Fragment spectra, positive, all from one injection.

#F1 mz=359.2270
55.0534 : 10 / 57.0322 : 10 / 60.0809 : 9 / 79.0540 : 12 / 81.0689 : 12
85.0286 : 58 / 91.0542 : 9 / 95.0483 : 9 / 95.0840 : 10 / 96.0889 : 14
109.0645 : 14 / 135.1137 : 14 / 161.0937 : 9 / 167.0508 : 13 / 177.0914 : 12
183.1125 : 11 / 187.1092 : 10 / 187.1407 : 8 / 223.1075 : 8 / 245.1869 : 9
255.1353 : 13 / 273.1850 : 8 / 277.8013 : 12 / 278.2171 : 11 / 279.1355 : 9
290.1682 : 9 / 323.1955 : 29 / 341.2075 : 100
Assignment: By mass alone: 109.0645 C7H9O+, 91.0542 C7H7+, 85.0286 C4H5O2+, 81.0689 C6H9+, 79.0540 C6H7+, 60.0809 C3H10N+, 55.0534 C4H7+. Commonly read as 85.0286 (the acylcarnitine marker), though other structures fit. No formula scored well. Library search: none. Eluted at 1928 s.

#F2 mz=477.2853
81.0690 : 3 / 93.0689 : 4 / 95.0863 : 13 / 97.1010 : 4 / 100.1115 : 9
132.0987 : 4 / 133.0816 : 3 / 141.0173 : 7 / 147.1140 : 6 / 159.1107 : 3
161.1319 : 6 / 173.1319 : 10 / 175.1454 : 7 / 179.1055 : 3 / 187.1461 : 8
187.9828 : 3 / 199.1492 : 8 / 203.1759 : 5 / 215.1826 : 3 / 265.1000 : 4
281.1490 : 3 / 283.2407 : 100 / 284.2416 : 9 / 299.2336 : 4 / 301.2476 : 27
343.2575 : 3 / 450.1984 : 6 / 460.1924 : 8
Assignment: Likely formula C27H40O7 ([M+H]+, ion C27H41O7+). Eluted at 1930 s.
Peaks: 283.2407 C21H31+ | 173.1319 C13H17+ | 161.1319 C12H17+ | 141.0173 C6H5O4+ | 97.1010 C7H13+ | 95.0863 C7H11+ | 93.0689 C7H9+

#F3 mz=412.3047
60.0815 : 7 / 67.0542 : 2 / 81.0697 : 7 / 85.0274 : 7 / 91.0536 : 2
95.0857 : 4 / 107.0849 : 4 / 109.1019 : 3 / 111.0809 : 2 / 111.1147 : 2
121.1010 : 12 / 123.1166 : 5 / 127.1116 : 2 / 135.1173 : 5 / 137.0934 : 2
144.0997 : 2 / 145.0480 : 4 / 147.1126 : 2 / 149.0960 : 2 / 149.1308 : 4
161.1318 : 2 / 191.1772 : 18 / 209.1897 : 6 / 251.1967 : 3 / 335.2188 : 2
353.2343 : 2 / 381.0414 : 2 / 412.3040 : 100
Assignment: By mass alone: 161.1318 C12H17+, 149.0960 C10H13O+, 147.1126 C6H15N2O2+, 135.1173 C10H15+, 127.1116 C8H15O+, 123.1166 C9H15+, 121.1010 C9H13+, 111.0809 C7H11O+, 107.0849 C8H11+, 95.0857 C7H11+, 91.0536 C7H7+, 81.0697 C6H9+, 67.0542 C5H7+. No formula scored well. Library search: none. Eluted at 1932 s.

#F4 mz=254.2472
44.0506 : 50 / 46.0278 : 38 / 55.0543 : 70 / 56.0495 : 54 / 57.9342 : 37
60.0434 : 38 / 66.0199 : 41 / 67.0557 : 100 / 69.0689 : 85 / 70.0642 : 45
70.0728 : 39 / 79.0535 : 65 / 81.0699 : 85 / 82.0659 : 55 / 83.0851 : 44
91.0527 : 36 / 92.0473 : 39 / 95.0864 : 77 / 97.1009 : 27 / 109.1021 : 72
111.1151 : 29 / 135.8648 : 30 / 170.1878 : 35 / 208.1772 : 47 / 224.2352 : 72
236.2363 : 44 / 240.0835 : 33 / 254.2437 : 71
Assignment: Neutral losses: H2O to 236.2363, CH2O to 224.2352. By mass alone: 97.1009 C7H13+, 83.0851 C6H11+, 81.0699 C6H9+, 70.0642 C4H8N+, 56.0495 C3H6N+, 55.0543 C4H7+. Commonly read as 70.0642 (proline immonium), though other structures fit. No formula scored well. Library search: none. Eluted at 1934 s.

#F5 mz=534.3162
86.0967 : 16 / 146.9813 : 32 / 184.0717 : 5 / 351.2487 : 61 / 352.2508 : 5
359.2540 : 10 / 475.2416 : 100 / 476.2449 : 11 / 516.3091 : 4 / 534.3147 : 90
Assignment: A weak lead: LPC 16:0;O, C24H50NO8P, [M+Na]+. Eluted at 1936 s.
Peaks: 534.3147 precursor | 475.2416 C21H41NaO8P+ | 351.2487 C19H36NaO4+ | 146.9813 C2H5NaO4P+ | 86.0967 C5H12N+

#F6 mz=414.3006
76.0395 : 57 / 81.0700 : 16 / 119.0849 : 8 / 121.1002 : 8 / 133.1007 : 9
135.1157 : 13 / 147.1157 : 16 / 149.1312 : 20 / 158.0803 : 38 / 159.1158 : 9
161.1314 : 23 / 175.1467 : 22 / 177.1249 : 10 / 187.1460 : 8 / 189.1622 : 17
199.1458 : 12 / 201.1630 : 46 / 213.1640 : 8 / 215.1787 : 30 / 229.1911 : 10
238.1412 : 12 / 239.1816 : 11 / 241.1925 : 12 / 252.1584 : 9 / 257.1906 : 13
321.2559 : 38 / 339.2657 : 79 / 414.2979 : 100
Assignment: Composition C26H40NO3+; not identified further. Likely class: Steroids and steroid derivatives. Eluted at 1940 s.
Peaks: 414.2979 precursor | 321.2559 C24H33+ | 257.1906 C18H25O+ | 252.1584 C14H22NO3+ | 215.1787 C16H23+ | 213.1640 C16H21+ | 201.1630 C15H21+ | 175.1467 C13H19+ | 161.1314 C12H17+ | 159.1158 C12H15+ | 158.0803 C7H12NO3+ | 149.1312 C11H17+ | 147.1157 C11H15+ | 135.1157 C10H15+ | 133.1007 C10H13+ | 121.1002 C9H13+ | 119.0849 C9H11+ | 81.0700 C6H9+ | 76.0395 C2H6NO2+

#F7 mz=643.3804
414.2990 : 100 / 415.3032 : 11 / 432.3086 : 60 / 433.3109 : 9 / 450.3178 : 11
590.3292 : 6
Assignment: [M+NH4]+ of C32H51NO11; a weak lead is Glycochenodeoxycholic acid 3-glucuronide, CC(CCC(=O)NCC(=O)O)C1CCC2C3C(O)CC4CC(OC5OC(C(=O)O)C(O)C(O)C5O)CCC4(C)C3CCC12C or something close to it. Likely class: Steroids and steroid derivatives. Eluted at 1941 s.
Peaks: 590.3292 C32H48NO9+ | 432.3086 C26H42NO4+ | 414.2990 C26H40NO3+
Possible structures for C32H51NO11 [M+NH4]+ (probability): 50% Glycochenodeoxycholic acid 3-glucuronide, CC(CCC(=O)NCC(=O)O)C1CCC2C3C(O)CC4CC(OC5OC(C(=O)O)C(O)C(O)C5O)CCC4(C)C3CCC12C | 3% CC(CCC(=O)NCC(=O)O)C1CCC2C3CCC4CC(OC5OC(C(=O)O)C(O)C(O)C5O)CCC4(C)C3CC(O)C12C (in silico) | 47% other

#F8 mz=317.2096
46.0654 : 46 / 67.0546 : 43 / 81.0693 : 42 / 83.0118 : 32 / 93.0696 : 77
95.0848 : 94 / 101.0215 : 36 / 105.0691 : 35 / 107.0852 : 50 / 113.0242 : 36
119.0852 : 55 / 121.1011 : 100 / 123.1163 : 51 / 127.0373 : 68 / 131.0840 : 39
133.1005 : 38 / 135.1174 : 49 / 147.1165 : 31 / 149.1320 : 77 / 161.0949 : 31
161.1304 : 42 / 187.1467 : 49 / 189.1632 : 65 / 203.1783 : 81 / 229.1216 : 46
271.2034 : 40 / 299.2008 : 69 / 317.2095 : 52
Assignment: Best ion formula, uncertain: C20H29O3+. Eluted at 1944 s.
Peaks: 317.2095 precursor | 299.2008 C20H27O2+ | 229.1216 C15H17O2+ | 203.1783 C15H23+ | 189.1632 C14H21+ | 161.0949 C11H13O+ | 149.1320 C11H17+ | 147.1165 C11H15+ | 135.1174 C10H15+ | 133.1005 C10H13+ | 123.1163 C9H15+ | 121.1011 C9H13+ | 119.0852 C9H11+ | 107.0852 C8H11+ | 105.0691 C8H9+ | 95.0848 C7H11+ | 93.0696 C7H9+ | 83.0118 C4H3O2+ | 81.0693 C6H9+ | 67.0546 C5H7+

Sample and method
Species: Homo sapiens
Instrument: 6545 Q-TOF LC/MS
Study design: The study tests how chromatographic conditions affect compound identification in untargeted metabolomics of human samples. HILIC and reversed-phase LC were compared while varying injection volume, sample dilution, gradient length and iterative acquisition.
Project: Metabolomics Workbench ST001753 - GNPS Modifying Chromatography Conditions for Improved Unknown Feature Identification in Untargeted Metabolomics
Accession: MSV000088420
